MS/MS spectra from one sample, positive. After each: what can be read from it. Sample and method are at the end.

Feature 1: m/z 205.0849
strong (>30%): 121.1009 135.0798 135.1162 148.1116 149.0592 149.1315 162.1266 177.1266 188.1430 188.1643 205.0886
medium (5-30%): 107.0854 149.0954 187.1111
Composition C12H13O3+; not identified further. A better scan would help confirm this. Observed at 31.1 min.

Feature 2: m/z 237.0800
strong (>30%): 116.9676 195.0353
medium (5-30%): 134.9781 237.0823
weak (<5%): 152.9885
Reads as calcium adduct ion (CaC8H21O3S+). Confidence 0.93. Observed at 31.1 min.

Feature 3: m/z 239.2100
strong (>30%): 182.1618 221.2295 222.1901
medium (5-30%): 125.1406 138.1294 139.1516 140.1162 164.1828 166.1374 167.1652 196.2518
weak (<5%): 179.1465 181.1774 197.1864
Composition C14H27N2O+; not identified further. A better scan would help confirm this. Much of the strong signal is not assigned to this ion. Observed at 31.2 min.

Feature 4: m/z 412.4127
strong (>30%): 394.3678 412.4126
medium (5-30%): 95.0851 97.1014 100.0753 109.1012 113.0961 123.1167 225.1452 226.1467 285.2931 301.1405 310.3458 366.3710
Assigned ions: 310.3458 C21H44N+, 123.1167 C9H15+. Best ion formula, uncertain: C26H54NO2+. Confidence 0.51. Observed at 31.2 min.
Candidates for C26H53NO2 [M+H]+, with the chance of each: 2-(icosylamino)-4-methylpentanoic acid, CCCCCCCCCCCCCCCCCCCCNC(CC(C)C)C(=O)O: 0.24 | CCCCCCCCCCCCCCCCCCCCNC(C(=O)O)C(C)CC: 0.09 | not listed: 0.67

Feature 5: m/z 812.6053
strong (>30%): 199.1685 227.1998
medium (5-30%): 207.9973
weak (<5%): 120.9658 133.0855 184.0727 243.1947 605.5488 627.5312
Fragment formulas: 227.1998 C14H27O2+, 199.1685 C12H23O2+. Likely CCCCCCCCCCCC(=O)OCCOCCOCCOCCOCCOCCOCCOCCOCCOCCOC(=O)CCCCCCCCC or a close isomer (C42H82O13, [M+NH4]+). Confidence 0.76. Observed at 31.3 min.

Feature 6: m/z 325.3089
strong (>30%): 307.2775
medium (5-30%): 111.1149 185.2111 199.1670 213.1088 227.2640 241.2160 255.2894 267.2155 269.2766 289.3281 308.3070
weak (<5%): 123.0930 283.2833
Best ion formula, uncertain: C21H41O2+. A better scan would help confirm this. Much of the strong signal is not assigned to this ion. Observed at 31.4 min.

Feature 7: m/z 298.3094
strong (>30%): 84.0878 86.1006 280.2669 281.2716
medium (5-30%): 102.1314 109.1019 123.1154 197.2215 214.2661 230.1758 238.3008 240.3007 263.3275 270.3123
Composition C19H40NO+; not identified further. Observed at 31.4 min.

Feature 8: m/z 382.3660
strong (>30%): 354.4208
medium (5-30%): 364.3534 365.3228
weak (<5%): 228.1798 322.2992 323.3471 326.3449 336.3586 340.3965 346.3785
Best ion formula, uncertain: C24H48NO2+. A better scan would help confirm this. Much of the strong signal is not assigned to this ion. Observed at 31.6 min.

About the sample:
Sample origin: Homo sapiens
Instrument: LTQ Orbitrap Velos
Study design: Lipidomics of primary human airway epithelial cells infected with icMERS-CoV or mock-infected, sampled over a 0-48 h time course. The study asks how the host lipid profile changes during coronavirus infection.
Sample: material: primary human airway epithelial cells; treatment: icMERS-CoV infection; method: lipidomics LC-MS/MS positive mode, HSS T3 column, LTQ Orbitrap Velos; time: 24 h
Study: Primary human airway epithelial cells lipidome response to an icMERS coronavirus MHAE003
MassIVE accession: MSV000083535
